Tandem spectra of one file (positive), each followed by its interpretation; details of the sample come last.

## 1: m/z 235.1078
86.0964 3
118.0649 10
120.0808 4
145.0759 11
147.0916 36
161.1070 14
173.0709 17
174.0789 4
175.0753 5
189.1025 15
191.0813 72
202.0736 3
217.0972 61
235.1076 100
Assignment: Tentatively 4-(2-hydroxyethyl)-6,7-dimethyl-1H-quinoxaline-2,3-dione, Cc1cc2[nH]c(=O)c(=O)n(CCO)c2cc1C (C12H14N2O3, [M+H]+). Class: Diazanaphthalenes. Confidence 0.59. Eluted at 251 s.
Ranked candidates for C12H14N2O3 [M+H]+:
- 4-(2-hydroxyethyl)-6,7-dimethyl-1H-quinoxaline-2,3-dione, Cc1cc2[nH]c(=O)c(=O)n(CCO)c2cc1C (59%)
- something else (41%)
Peak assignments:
- 118.0649 C8H8N+
- 120.0808 C8H10N+
- 145.0759 C9H9N2+ (loss of C3H6O3)
- 147.0916 C9H11N2+ (loss of C3H4O3)
- 161.1070 C10H13N2+ (loss of C2H2O3)
- 173.0709 C10H9N2O+ (loss of C2H6O2)
- 189.1025 C11H13N2O+ (loss of CH2O2)
- 191.0813 C10H11N2O2+ (loss of C2H4O)
- 217.0972 C12H13N2O2+ (loss of H2O)
- 235.1076 precursor

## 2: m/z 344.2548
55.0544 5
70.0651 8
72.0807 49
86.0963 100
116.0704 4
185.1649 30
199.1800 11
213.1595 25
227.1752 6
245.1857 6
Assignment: [M+H]+ of C17H33N3O4; a weak lead is Val-Leu-Ile, CCC(C)C(NC(=O)C(CC(C)C)NC(=O)C(N)C(C)C)C(=O)O or something close to it. Confidence 0.51. Eluted at 251 s.
Peak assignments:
- 55.0544 C4H7+
- 70.0651 C4H8N+
- 72.0807 C4H10N+
- 86.0963 C5H12N+
- 116.0704 C5H10NO2+
- 185.1649 C10H21N2O+
- 199.1800 C11H23N2O+
- 213.1595 C11H21N2O2+
- 227.1752 C12H23N2O2+
- 245.1857 C12H25N2O3+ (loss of C5H9NO)

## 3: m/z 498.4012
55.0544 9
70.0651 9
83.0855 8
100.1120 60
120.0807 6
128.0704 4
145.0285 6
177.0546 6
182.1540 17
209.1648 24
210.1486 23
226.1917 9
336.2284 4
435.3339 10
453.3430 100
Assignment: Neutral losses: C2H7N to 453.3430. Small ions: 120.0807 C8H10N+, 100.1120 C6H14N+, 83.0855 C6H11+, 70.0651 C4H8N+, 55.0544 C4H7+. Eluted at 254 s.

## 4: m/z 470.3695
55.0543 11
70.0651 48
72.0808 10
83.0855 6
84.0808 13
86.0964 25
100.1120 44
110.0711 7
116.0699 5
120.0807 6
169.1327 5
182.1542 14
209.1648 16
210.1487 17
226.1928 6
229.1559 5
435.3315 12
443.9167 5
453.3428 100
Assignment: Tentatively O=C1CCCCC(=O)NCCCCCCNC(=O)CCCCC(=O)NCCCCCCN1 (C24H44N4O4, [M+NH4]+). Class: Lactams. Confidence 0.56. Eluted at 254 s.
Ranked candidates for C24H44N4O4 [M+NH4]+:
- O=C1CCCCC(=O)NCCCCCCNC(=O)CCCCC(=O)NCCCCCCN1 (56%)
- something else (44%)
Peak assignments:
- 55.0543 C4H7+
- 70.0651 C4H8N+
- 72.0808 C4H10N+
- 83.0855 C6H11+
- 84.0808 C5H10N+
- 86.0964 C5H12N+
- 100.1120 C6H14N+
- 110.0711 C5H8N3+
- 116.0699 C5H10NO2+
- 120.0807 C8H10N+
- 169.1327 C9H17N2O+
- 182.1542 C11H20NO+
- 209.1648 C12H21N2O+
- 210.1487 C12H20NO2+
- 435.3315 C24H43N4O3+ (loss of H2O + NH3)
- 453.3428 C24H45N4O4+ (loss of NH3)

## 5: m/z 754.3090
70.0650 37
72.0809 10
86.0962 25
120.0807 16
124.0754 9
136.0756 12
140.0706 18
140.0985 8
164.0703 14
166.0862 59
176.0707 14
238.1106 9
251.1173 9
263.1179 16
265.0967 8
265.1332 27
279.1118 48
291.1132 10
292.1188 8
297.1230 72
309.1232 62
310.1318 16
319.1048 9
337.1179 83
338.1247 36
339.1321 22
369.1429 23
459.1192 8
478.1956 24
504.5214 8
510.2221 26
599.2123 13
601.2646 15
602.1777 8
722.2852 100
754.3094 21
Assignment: Small ions: 140.0706 C7H10NO2+, 136.0756 C8H10NO+, 124.0754 C7H10NO+, 120.0807 C8H10N+, 86.0962 C5H12N+, 72.0809 C4H10N+, 70.0650 C4H8N+. Commonly read as 120.0807 (phenylalanine immonium), 86.0962 (leucine or isoleucine immonium), 70.0650 (proline immonium), though other structures fit. Eluted at 255 s.

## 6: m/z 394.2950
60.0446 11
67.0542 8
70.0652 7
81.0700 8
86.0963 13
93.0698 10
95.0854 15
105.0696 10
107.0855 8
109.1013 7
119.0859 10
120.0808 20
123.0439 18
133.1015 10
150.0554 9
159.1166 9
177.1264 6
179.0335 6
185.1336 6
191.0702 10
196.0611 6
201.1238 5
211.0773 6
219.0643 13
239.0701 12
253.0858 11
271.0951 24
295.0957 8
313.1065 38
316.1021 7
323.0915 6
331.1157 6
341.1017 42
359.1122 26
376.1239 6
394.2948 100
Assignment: Ion formula probably C23H40NO4+. A better scan would help confirm this. Eluted at 257 s.

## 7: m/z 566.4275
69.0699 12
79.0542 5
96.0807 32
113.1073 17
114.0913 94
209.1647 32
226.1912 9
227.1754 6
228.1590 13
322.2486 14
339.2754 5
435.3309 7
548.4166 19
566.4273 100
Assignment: Ion formula probably C30H56N5O5+. Confidence 0.59. Eluted at 259 s.
Ranked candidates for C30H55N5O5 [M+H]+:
- O=C1CCCCCNC(=O)CCCCCNC(=O)CCCCCNC(=O)CCCCCNC(=O)CCCCCN1 (48%)
- something else (52%)
Peak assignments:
- 69.0699 C5H9+
- 79.0542 C6H7+
- 96.0807 C6H10N+
- 113.1073 C6H13N2+
- 114.0913 C6H12NO+
- 209.1647 C12H21N2O+
- 226.1912 C12H24N3O+
- 227.1754 C12H23N2O2+
- 228.1590 C12H22NO3+
- 322.2486 C18H32N3O2+
- 339.2754 C18H35N4O2+
- 548.4166 C30H54N5O4+ (loss of H2O)
- 566.4273 precursor

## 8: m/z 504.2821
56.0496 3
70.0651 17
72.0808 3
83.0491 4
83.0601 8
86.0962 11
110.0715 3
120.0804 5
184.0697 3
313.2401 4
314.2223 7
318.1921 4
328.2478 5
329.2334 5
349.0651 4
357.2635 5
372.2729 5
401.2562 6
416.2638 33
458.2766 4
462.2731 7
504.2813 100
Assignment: C25H38N5O6+; most likely C25H37N5O6 as [M+H]+. No structure assigned. A better scan would help confirm this. Confidence 0.84. Eluted at 260 s.
Ranked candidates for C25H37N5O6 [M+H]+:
- CCC(C)C(NC(=O)CN)C(=O)NC(Cc1ccccc1)C(=O)N1CCCC1C(=O)NC(C)C(=O)O (in silico) (15%)
- something else (85%)
Peak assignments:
- 56.0496 C3H6N+
- 70.0651 C4H8N+
- 72.0808 C4H10N+
- 83.0491 C5H7O+
- 83.0601 C4H7N2+
- 86.0962 C5H12N+
- 110.0715 C5H8N3+
- 120.0804 C8H10N+
- 313.2401 C21H31NO+•
- 314.2223 C19H28N3O+
- 328.2478 C18H34NO4+
- 329.2334 C19H29N4O+
- 416.2638 C22H34N5O3+ (loss of C3H4O3)
- 458.2766 C24H36N5O4+ (loss of CH2O2)
- 504.2813 precursor

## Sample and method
Species: Mus musculus
Acquired on: Q Exactive
Study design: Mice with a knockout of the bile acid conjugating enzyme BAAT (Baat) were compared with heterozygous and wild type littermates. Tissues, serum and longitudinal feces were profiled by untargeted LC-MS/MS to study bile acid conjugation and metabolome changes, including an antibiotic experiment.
Genotype: Baat knockout
Extract: 70% methanol
Material: feces
Study: BAAT knockout mouse metabolome
